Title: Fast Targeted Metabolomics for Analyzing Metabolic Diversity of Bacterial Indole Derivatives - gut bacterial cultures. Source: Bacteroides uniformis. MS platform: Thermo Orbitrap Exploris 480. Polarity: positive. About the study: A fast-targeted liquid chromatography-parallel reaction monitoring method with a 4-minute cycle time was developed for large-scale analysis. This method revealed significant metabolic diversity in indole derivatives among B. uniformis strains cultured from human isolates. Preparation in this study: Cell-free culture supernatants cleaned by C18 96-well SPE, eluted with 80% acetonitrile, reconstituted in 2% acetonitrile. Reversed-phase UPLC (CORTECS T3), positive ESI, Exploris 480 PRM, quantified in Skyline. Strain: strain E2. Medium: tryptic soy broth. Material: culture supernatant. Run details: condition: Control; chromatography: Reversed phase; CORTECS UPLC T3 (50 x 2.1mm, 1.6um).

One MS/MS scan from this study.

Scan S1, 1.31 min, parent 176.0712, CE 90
56.050 / 13 C3H6N+,
66.034 / 14 C4H4N+,
68.050 / 14 C4H6N+,
77.039 / 13 C6H5+ (C4H5NO2 lost),
78.034 / 13 C5H4N+ (C5H6O2 lost),
79.055 / 18 C6H7+ (C4H3NO2 lost),
80.050 / 28 C5H6N+ (C5H4O2 lost),
81.045 / 12,
91.055 / 25 C7H7+ (C3H3NO2 lost),
93.045 / 26,
95.049 / 17 C6H7O+ (C4H3NO lost),
103.055 / 30 C8H7+ (C2H3NO2 lost),
104.050 / 25 C7H6N+ (C3H4O2 lost),
105.045 / 13,
105.070 / 62 C8H9+ (C2HNO2 lost),
106.065 / 23 C7H8N+ (C3H2O2 lost),
107.061 / 12,
118.066 / 19 C8H8N+ (C2H2O2 lost),
120.056 / 20,
130.066 / 100 C9H8N+ (CH2O2 lost),
131.061 / 16,
133.064 / 18
-> C10H10NO2+; most likely C10H9NO2 as [M+H]+. No structure assigned.
